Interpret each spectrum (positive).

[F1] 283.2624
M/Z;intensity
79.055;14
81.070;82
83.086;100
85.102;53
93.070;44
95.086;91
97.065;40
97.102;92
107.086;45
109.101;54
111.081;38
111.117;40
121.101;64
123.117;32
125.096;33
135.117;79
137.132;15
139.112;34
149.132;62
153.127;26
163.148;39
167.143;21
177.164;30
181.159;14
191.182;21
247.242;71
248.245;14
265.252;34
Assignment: Ion C18H35O2+, likely [M+H]+ of C18H34O2; structure open. Likely class: Fatty Acyls. Confidence 0.87. RT = 325 s.
Assigned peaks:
- 247.242 C18H31+
- 181.159 C12H21O+
- 167.143 C11H19O+
- 153.127 C10H17O+
- 149.132 C11H17+
- 139.112 C9H15O+
- 137.132 C10H17+
- 135.117 C10H15+
- 125.096 C8H13O+
- 123.117 C9H15+
- 121.101 C9H13+
- 111.117 C8H15+
- 111.081 C7H11O+
- 109.101 C8H13+
- 107.086 C8H11+
- 97.102 C7H13+
- 97.065 C6H9O+
- 95.086 C7H11+
- 93.070 C7H9+
- 85.102 C6H13+
- 83.086 C6H11+
- 81.070 C6H9+
- 79.055 C6H7+

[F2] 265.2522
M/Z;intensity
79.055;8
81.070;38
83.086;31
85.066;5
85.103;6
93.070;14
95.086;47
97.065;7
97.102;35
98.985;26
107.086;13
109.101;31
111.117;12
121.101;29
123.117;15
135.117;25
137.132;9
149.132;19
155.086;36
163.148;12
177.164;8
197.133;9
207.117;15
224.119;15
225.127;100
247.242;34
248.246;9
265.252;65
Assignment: The ion is C18H33O+. Confidence 1.00. RT = 326 s.
Assigned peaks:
- 265.252 precursor
- 177.164 C13H21+
- 163.148 C12H19+
- 149.132 C11H17+
- 137.132 C10H17+
- 135.117 C10H15+
- 123.117 C9H15+
- 121.101 C9H13+
- 111.117 C8H15+
- 109.101 C8H13+
- 107.086 C8H11+
- 97.102 C7H13+
- 97.065 C6H9O+
- 95.086 C7H11+
- 93.070 C7H9+
- 85.066 C5H9O+
- 83.086 C6H11+
- 81.070 C6H9+
- 79.055 C6H7+

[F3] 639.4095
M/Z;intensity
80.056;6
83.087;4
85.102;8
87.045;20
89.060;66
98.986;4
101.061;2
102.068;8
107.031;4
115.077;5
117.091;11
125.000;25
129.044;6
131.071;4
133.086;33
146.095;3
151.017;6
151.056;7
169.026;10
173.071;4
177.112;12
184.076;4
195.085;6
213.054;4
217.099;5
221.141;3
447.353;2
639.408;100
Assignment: Ion C33H60NaO10+, likely [M+Na]+ of C33H60O10; structure open. A better scan would help confirm this. Confidence 0.81. RT = 326 s.
Structure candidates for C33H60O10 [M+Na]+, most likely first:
- Nonoxynol-9, CCCCCCCCCc1ccc(OCCOCCOCCOCCOCCOCCOCCOCCOCCO)cc1 29%
- CCCCCCC(C)(C)c1ccc(OCCOCCOCCOCCOCCOCCOCCOCCOCCO)cc1 12%
- CCC(C)(C)CC(C)(C)c1ccc(OCCOCCOCCOCCOCCOCCOCCOCCOCCO)cc1 (in silico) 3%
- none of these 56%
Assigned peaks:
- 639.408 precursor
- 213.054 C13H9O3+
- 177.112 C8H17O4+
- 133.086 C6H13O3+
- 131.071 C6H11O3+
- 117.091 C6H13O2+
- 89.060 C4H9O2+
- 87.045 C4H7O2+
- 85.102 C6H13+
- 83.087 C6H11+

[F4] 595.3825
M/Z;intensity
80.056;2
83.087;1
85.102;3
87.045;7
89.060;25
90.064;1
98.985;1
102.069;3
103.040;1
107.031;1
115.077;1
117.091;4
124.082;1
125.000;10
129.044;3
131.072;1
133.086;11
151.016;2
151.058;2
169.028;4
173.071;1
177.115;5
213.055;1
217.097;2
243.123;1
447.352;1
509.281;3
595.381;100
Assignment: Tentatively CCCCCCCCCc1ccc(OCCOCCOCCOCCOCCOCCOCCOCCO)cc1 or a related isomer (C31H56O9, [M+Na]+). Another ion of the same compound would help confirm this. Confidence 0.50. RT = 326 s.
Assigned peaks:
- 595.381 precursor
- 213.055 C13H9O3+
- 117.091 C6H13O2+
- 87.045 C4H7O2+
- 85.102 C6H13+

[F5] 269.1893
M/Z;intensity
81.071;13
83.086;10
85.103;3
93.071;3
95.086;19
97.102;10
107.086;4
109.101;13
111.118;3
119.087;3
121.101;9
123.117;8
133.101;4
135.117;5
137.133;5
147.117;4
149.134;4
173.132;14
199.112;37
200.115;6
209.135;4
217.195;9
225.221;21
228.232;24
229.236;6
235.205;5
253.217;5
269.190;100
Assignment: Best ion formula, uncertain: C19H25O+. A better scan would help confirm this. Confidence 0.69. RT = 327 s.
Assigned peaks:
- 269.190 precursor
- 199.112 C14H15O+
- 173.132 C13H17+
- 147.117 C11H15+
- 137.133 C10H17+
- 135.117 C10H15+
- 133.101 C10H13+
- 123.117 C9H15+
- 121.101 C9H13+
- 109.101 C8H13+
- 107.086 C8H11+
- 97.102 C7H13+
- 95.086 C7H11+
- 93.071 C7H9+
- 83.086 C6H11+
- 81.071 C6H9+

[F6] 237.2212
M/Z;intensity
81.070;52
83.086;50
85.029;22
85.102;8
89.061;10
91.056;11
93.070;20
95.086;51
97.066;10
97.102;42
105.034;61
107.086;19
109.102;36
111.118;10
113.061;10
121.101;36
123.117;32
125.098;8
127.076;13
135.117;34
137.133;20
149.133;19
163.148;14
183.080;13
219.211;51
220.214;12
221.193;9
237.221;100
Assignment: The ion is C16H29O+. Confidence 1.00. RT = 328 s.
Assigned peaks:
- 237.221 precursor
- 219.211 C16H27+
- 163.148 C12H19+
- 149.133 C11H17+
- 137.133 C10H17+
- 135.117 C10H15+
- 123.117 C9H15+
- 121.101 C9H13+
- 111.118 C8H15+
- 109.102 C8H13+
- 107.086 C8H11+
- 97.102 C7H13+
- 97.066 C6H9O+
- 95.086 C7H11+
- 93.070 C7H9+
- 83.086 C6H11+
- 81.070 C6H9+

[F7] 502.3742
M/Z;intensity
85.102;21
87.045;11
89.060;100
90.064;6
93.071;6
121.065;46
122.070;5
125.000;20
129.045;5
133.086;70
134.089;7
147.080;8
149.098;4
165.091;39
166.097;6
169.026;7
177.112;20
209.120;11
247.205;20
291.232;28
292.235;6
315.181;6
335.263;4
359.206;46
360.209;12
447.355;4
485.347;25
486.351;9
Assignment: Tentatively CCCCCCCCCc1ccc(OCCOCCOCCOCCOCCOCCO)cc1 or a related isomer (C27H48O7, [M+NH4]+). Likely class: Benzene and substituted derivatives. Confidence 0.51. RT = 328 s.
Structure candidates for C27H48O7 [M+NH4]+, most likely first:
- CCCCCCC(C)(C)c1ccc(OCCOCCOCCOCCOCCOCCO)cc1 21%
- CCCCCCCCCc1ccc(OCCOCCOCCOCCOCCOCCO)cc1 14%
- none of these 65%
Assigned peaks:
- 485.347 C27H49O7+
- 315.181 C16H27O6+
- 209.120 C15H15N+•
- 165.091 C10H13O2+
- 147.080 C10H11O+
- 121.065 C8H9O+
- 93.071 C7H9+
- 87.045 C4H7O2+
- 85.102 C6H13+

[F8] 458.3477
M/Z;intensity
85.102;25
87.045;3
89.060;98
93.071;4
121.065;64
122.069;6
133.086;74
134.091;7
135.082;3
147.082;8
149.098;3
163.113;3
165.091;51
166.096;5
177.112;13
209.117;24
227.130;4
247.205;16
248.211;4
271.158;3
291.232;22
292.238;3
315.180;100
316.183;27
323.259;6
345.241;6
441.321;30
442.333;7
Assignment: The ion is C25H48NO6+. Likely class: Benzene and substituted derivatives. Confidence 1.00. RT = 328 s.
Assigned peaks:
- 323.259 C20H35O3+
- 209.117 C12H17O3+
- 165.091 C10H13O2+
- 121.065 C8H9O+
- 85.102 C6H13+

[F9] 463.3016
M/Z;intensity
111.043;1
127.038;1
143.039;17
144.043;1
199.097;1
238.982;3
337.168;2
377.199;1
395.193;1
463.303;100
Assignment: The ion is C25H44NaO6+. Another ion of the same compound would help confirm this. RT = 329 s

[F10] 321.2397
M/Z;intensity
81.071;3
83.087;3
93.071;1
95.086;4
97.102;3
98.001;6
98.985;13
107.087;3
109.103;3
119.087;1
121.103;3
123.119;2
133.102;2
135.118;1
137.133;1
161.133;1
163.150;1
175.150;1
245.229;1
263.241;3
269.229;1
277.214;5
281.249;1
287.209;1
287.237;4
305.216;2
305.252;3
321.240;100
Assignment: Best ion formula, uncertain: C18H34NaO3+. A better scan would help confirm this. RT = 329 s

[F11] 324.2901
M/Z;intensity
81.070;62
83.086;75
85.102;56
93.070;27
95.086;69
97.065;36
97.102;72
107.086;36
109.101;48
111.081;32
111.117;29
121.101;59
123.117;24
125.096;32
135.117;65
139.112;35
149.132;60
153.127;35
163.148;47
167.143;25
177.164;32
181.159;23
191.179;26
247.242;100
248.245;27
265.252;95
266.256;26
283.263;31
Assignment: Best ion formula, uncertain: C20H38NO2+. Confidence 0.89. RT = 330 s.
Assigned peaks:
- 191.179 C14H23+
- 181.159 C12H21O+
- 177.164 C13H21+
- 167.143 C11H19O+
- 163.148 C12H19+
- 153.127 C10H17O+
- 149.132 C11H17+
- 139.112 C9H15O+
- 135.117 C10H15+
- 125.096 C8H13O+
- 123.117 C9H15+
- 121.101 C9H13+
- 111.117 C8H15+
- 111.081 C7H11O+
- 109.101 C8H13+
- 107.086 C8H11+
- 97.102 C7H13+
- 97.065 C6H9O+
- 95.086 C7H11+
- 93.070 C7H9+
- 85.102 C6H13+
- 83.086 C6H11+
- 81.070 C6H9+

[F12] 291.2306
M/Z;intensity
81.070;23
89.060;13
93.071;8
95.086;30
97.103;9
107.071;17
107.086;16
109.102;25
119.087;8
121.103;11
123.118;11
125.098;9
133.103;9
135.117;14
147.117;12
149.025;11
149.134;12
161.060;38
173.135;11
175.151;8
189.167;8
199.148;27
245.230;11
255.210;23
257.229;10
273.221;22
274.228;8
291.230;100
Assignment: Neutral losses: H2O to 273.221, 2 H2O to 255.210. Low-mass fragments fit 147.117 C11H15+, 135.117 C10H15+, 109.102 C8H13+, 107.086 C8H11+, 95.086 C7H11+, 89.060 C4H9O2+, 81.070 C6H9+. RT = 333 s

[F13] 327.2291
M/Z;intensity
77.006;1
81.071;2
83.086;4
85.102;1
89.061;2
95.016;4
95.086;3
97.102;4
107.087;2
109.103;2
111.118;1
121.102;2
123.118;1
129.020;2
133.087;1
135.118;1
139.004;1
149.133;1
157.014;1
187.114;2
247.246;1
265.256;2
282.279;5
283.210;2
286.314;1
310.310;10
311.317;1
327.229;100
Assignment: Low-mass fragments fit 149.133 C11H17+, 135.118 C10H15+, 133.087 C6H13O3+, 97.102 C7H13+, 95.086 C7H11+, 83.086 C6H11+, 81.071 C6H9+. RT = 333 s

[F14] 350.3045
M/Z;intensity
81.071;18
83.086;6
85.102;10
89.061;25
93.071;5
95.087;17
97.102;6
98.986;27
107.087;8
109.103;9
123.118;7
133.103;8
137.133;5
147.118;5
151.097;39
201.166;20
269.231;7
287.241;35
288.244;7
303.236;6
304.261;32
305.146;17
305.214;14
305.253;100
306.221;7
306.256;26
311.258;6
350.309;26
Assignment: Ion C22H40NO2+, likely [M+NH4]+ of C22H36O2; structure open. Some main peaks are unassigned, so the spectrum may be mixed. RT = 334 s

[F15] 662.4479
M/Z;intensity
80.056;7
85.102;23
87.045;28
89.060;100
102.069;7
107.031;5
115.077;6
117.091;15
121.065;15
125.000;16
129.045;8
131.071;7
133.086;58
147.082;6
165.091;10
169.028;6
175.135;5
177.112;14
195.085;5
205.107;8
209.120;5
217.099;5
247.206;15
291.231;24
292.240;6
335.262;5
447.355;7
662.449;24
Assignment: [M+NH4]+ of C34H60O11; best candidate, uncertain: CCCCCCCCCc1ccc(OCCOCCOCCOCCOCCOCCOCCOCCOCCC(=O)O)cc1. Confidence 0.54. RT = 334 s.
Structure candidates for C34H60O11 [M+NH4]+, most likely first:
- CCCCCCCCCc1ccc(OCCOCCOCCOCCOCCOCCOCCOCCOCCC(=O)O)cc1 54%
- CCCCCCCCCc1ccc(OCCOCCOCCOCCOCCOCCOCCOCCOCC(=O)OC)cc1 5%
- CCCCCCCCc1ccc(OCCOCCOCCOCCOCCOCCOCCOCCOCCOCC=O)cc1 3%
- none of these 38%
Assigned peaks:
- 662.449 precursor
- 247.206 C17H27O+
- 205.107 C9H17O5+
- 177.112 C8H17O4+
- 165.091 C10H13O2+
- 133.086 C6H13O3+
- 131.071 C6H11O3+
- 121.065 C8H9O+
- 117.091 C6H13O2+
- 89.060 C4H9O2+
- 87.045 C4H7O2+
- 85.102 C6H13+

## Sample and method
Listed for the study as a whole: Homo sapiens, environmental samples
MS platform: Orbitrap (Q-Exactive)
Study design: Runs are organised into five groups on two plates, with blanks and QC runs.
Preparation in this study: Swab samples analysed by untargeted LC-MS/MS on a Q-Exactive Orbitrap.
This injection: material: swab
